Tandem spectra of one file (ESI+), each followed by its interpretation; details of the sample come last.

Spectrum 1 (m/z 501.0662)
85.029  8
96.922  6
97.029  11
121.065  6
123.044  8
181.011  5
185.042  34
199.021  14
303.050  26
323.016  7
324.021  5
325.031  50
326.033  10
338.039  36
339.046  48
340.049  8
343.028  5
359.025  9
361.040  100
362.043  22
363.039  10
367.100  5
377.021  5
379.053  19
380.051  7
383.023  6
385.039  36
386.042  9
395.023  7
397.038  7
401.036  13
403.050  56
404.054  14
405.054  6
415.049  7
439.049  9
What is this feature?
Fragments with one fitting formula: 123.044 C7H7O2+, 121.065 C8H9O+, 97.029 C5H5O2+, 85.029 C4H5O2+. It comes off at 114 s.

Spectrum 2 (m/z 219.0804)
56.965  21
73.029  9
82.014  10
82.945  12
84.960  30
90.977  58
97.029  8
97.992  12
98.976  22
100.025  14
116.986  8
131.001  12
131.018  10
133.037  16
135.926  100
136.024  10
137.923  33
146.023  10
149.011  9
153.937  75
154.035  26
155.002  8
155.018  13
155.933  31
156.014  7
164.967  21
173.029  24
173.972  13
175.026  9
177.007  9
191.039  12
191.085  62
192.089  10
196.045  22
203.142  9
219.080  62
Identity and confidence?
Ion formula probably C16H11O+. This spectrum alone may not be enough to confirm it. Some main peaks are unassigned, so the spectrum may be mixed. It comes off at 125 s.

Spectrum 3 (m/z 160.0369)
76.928  4
76.933  13
78.931  2
98.976  4
116.047  100 <C6H7NNa+ loss of CO2>
117.051  7
117.960  40
118.960  2
119.957  9
127.009  2
135.970  4
158.096  2
160.037  22 <precursor>
What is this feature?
C7H7NNaO2+; most likely C7H7NO2 as [M+Na]+. No structure assigned. This scan alone may not settle the call. Estimated probability 0.77. It comes off at 112 s.

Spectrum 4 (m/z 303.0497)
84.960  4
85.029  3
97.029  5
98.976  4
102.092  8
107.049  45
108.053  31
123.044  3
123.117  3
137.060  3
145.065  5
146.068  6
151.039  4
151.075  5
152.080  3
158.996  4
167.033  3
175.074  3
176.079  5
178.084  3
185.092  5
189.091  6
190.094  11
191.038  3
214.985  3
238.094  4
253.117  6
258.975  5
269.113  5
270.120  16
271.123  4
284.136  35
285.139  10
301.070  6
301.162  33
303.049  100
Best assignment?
Fragments with one fitting formula: 145.065 C10H9O+, 107.049 C7H7O+, 102.092 C5H12NO+, 97.029 C5H5O2+, 85.029 C4H5O2+. It comes off at 115 s.

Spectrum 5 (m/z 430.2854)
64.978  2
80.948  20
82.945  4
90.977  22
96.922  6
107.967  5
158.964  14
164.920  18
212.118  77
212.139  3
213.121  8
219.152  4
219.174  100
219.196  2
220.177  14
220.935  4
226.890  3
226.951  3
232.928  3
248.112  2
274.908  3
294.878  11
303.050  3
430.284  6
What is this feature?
Ranked ion formulas (unconfirmed): C28H36N3O+ 0.10. It comes off at 132 s.

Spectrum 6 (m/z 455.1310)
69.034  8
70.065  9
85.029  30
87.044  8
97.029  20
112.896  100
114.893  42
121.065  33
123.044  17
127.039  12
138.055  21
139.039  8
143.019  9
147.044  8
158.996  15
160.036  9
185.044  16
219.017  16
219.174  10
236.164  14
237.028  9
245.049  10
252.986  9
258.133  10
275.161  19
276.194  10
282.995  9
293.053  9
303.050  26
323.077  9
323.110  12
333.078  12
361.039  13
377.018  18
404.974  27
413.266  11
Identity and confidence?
Ion formula probably C22H24NaO9+. It comes off at 106 s.

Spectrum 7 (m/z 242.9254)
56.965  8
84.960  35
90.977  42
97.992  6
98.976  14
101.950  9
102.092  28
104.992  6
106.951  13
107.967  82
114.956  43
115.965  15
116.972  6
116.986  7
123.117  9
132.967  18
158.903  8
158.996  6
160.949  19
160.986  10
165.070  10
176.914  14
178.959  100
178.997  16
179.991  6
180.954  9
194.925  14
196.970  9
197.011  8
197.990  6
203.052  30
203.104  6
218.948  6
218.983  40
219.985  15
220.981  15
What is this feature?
Reads as inorganic or metal-containing ion. Estimated probability 0.80. It comes off at 132 s.

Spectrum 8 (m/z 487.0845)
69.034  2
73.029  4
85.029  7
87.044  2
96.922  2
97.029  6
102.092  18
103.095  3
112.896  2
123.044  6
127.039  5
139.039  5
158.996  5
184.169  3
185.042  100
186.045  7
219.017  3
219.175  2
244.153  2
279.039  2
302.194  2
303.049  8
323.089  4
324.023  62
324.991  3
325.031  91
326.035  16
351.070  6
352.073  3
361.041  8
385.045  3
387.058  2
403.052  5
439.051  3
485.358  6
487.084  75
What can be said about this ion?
[M+Na]+ of C21H20O12; probably Hyperoside, O=c1c(OC2OC(CO)C(O)C(O)C2O)c(-c2ccc(O)c(O)c2)oc2cc(O)cc(O)c12 or a near isomer. It comes off at 112 s.

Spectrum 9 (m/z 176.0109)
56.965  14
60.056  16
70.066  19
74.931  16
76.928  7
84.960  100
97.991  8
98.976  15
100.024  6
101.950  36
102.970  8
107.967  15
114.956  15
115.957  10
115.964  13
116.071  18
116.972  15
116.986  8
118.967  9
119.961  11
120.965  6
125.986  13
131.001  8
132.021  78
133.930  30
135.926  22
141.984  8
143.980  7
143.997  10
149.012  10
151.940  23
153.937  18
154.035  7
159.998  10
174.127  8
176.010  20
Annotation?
Reads as inorganic or metal-containing ion. Estimated probability 0.80. It comes off at 146 s.

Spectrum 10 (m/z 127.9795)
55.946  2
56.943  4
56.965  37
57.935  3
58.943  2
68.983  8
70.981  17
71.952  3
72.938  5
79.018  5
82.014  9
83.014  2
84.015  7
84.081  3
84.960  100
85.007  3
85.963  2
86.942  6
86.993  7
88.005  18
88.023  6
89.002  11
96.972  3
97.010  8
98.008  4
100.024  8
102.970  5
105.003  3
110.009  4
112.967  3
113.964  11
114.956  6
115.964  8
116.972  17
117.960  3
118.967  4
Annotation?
Reads as inorganic or metal-containing ion. Estimated probability 0.80. It comes off at 146 s.

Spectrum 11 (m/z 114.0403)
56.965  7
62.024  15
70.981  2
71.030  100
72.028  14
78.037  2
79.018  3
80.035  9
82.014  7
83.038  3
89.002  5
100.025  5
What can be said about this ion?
Reads as magnesium adduct ion (MgC3H8NO2+). This scan alone may not settle the call. Estimated probability 0.72. It comes off at 137 s.

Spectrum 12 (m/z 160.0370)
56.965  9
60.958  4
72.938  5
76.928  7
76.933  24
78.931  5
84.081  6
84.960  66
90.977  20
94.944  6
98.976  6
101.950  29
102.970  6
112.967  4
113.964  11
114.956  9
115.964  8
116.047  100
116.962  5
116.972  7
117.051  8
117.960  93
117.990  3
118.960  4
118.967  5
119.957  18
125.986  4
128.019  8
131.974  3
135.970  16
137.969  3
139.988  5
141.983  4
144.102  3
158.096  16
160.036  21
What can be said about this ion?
Losses from the precursor: CO2 to 116.047. It comes off at 144 s.

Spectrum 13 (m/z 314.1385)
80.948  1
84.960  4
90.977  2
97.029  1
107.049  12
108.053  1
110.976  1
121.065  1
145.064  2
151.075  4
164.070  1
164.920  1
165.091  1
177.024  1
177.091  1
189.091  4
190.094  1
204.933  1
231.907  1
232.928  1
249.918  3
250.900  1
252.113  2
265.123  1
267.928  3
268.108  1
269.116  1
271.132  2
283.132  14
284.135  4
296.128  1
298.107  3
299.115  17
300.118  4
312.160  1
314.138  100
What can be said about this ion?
C18H20NO4+; most likely C18H19NO4 as [M+H]+. No structure assigned. It comes off at 131 s.

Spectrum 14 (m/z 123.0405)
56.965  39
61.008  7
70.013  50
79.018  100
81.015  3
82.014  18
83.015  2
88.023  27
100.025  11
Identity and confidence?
Reads as magnesium adduct ion (MgC4H7N2O+). Estimated probability 0.75. It comes off at 133 s.

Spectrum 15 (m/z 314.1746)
102.091  3
107.049  88 <C7H7O+>
108.053  7
121.065  7 <C8H9O+>
133.065  3
136.062  3
145.064  18 <C10H9O+>
151.075  16 <C9H11O2+>
152.079  2
165.091  5 <C10H13O2+>
174.068  3
177.090  6 <C11H13O2+>
189.091  31 <C12H13O2+>
190.094  3
206.117  4
211.112  3
239.106  3
250.098  5
251.106  4
252.114  11
253.118  4
265.122  12 <C18H17O2+ loss of CH7NO>
266.125  7
268.109  6
269.116  4
271.132  12
272.135  3
281.116  3
283.132  100
284.136  23
285.147  5
298.107  2
299.115  14
300.118  3
312.159  3
314.174  92 <precursor>
Annotation?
Ion formula C19H24NO3+; adduct and structure open. Estimated probability 1.00. It comes off at 109 s.

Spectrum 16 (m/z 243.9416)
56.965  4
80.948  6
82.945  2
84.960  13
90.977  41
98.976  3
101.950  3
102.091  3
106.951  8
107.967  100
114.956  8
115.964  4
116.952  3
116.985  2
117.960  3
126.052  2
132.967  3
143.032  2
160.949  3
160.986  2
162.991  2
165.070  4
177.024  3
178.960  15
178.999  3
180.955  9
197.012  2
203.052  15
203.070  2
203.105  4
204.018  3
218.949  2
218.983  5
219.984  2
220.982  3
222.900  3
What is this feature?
Reads as inorganic or metal-containing ion. Estimated probability 0.80. It comes off at 145 s.

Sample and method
Species: Nelumbo nucifera
Instrument: Q Exactive
Study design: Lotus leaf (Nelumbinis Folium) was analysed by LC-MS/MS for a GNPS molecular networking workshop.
Method: Q Exactive
Material: leaf
Data set: Workshop molecular network
Keywords: Lotus leaf (Nelumbinis Folium), GNPS
Repository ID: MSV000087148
